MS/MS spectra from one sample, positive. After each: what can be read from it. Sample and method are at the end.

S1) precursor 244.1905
57.0701 ... 7 "C4H9+";
62.0602 ... 3 "C2H8NO+";
81.0698 ... 5 "C6H9+";
85.0647 ... 9 "C5H9O+";
87.0439 ... 17 "C4H7O2+";
100.0755 ... 3 "C5H10NO+";
102.0912 ... 15 "C5H12NO+";
104.0704 ... 16 "C4H10NO2+";
123.1166 ... 13 "C9H15+";
127.0499 ... 7;
143.0939 ... 11;
144.1017 ... 50 "C7H14NO2+";
151.0725 ... 42;
165.0881 ... 12;
181.0828 ... 3;
193.1383 ... 17;
195.0986 ... 11;
202.1065 ... 4;
208.0969 ... 4;
212.0706 ... 7;
213.1089 ... 6;
244.1903 ... 100 "C13H26NO3+ (precursor)"
Assignment: C13H26NO3+; most likely C13H25NO3 as [M+H]+. No structure assigned. (p = 0.84). Retention 0.5 min.
Candidates for C13H25NO3 [M+H]+, with the chance of each: CC(=O)OCCN1C(C)(C)CC(O)CC1(C)C (in silico) (9%); CC1(C)CC(O)CC(C)(C)N1CCCC(=O)O (3%); not listed (88%)

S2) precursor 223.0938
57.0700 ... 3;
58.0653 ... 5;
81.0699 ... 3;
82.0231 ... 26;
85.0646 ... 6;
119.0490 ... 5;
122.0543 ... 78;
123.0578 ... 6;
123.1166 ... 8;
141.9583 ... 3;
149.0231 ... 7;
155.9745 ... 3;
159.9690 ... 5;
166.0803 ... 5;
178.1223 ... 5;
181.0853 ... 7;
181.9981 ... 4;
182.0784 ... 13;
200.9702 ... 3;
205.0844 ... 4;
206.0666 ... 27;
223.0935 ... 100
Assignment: Tentative composition C10H16NaO4+. Retention 0.5 min.

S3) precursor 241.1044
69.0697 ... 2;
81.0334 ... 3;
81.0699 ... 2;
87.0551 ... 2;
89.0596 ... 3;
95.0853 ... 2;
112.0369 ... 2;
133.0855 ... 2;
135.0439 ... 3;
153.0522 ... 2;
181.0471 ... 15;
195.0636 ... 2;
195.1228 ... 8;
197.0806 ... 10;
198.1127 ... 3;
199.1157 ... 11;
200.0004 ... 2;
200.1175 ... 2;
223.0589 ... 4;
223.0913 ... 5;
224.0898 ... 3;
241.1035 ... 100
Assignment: Ion formula C10H18NaO5+; adduct and structure open. This ion alone may not settle the call. Retention 0.5 min.

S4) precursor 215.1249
76.0756 ... 8 "C3H10NO+";
79.0541 ... 3;
95.0490 ... 4;
109.0282 ... 3;
109.0647 ... 4;
116.1068 ... 15;
123.0802 ... 6;
133.0646 ... 4;
137.0232 ... 4;
137.0596 ... 4;
139.0724 ... 100;
151.0732 ... 37;
153.0883 ... 7;
155.0337 ... 17;
155.0699 ... 15;
161.0595 ... 3;
171.0986 ... 4;
172.0965 ... 8;
173.0442 ... 4;
179.0700 ... 16;
197.0804 ... 17;
215.1247 ... 52 "C7H15N6O2+ (precursor)"
Assignment: [M+H]+ of C7H14N6O2; best candidate, uncertain: 2-N,4-N-bis(methoxymethyl)-1,3,5-triazine-2,4,6-triamine, COCNc1nc(N)nc(NCOC)n1. Class: Triazines. This scan alone may not settle the call. (p = 0.61). Retention 0.5 min.
Candidates for C7H14N6O2 [M+H]+, with the chance of each: 2-N,4-N-bis(methoxymethyl)-1,3,5-triazine-2,4,6-triamine, COCNc1nc(N)nc(NCOC)n1 (61%); 2-N,2-N-bis(methoxymethyl)-1,3,5-triazine-2,4,6-triamine, COCN(COC)c1nc(N)nc(N)n1 (9%); not listed (30%)

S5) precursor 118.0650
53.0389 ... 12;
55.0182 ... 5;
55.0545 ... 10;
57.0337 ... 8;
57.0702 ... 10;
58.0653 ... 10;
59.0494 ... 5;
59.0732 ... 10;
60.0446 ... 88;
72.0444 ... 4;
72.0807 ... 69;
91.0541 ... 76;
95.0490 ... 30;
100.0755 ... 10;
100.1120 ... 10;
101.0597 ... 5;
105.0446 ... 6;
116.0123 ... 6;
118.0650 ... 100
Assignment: Tentative composition C8H8N+. Retention 0.6 min.

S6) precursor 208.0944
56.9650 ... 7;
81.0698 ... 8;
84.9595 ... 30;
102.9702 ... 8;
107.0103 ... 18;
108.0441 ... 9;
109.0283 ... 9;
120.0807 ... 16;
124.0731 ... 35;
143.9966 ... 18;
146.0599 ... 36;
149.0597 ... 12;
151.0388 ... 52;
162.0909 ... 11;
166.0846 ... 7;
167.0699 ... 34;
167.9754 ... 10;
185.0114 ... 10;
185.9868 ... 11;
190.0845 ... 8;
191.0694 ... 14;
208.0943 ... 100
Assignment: Tentative composition C9H15NNaO3+. This ion alone may not settle the call. Retention 0.6 min.

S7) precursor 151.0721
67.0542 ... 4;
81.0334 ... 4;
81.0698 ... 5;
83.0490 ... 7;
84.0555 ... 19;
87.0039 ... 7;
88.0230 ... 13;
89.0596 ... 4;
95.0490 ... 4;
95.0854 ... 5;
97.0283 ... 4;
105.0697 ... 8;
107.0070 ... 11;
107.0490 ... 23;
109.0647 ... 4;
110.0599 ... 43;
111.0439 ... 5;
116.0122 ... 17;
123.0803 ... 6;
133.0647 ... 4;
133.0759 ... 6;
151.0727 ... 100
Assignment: Tentative composition C7H12NaO2+. This ion alone may not settle the call. Retention 0.6 min.

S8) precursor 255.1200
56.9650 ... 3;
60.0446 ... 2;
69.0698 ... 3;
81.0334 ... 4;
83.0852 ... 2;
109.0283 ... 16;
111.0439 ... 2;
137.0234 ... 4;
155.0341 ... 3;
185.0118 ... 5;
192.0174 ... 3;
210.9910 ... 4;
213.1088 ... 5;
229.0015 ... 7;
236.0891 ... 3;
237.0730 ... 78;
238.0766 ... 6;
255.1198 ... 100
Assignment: Ion formula C11H20NaO5+; adduct and structure open. This ion alone may not settle the call. Retention 0.6 min.

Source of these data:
Organism: Alternaria
Acquired on: Q Exactive
Method: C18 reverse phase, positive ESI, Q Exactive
Material: fungal culture extract
Extract: ethyl acetate
Time: 3 weeks
Title: Chemical and Genetic Fungal Diversity
Tags: LCMS, ALTERNARIA
Repository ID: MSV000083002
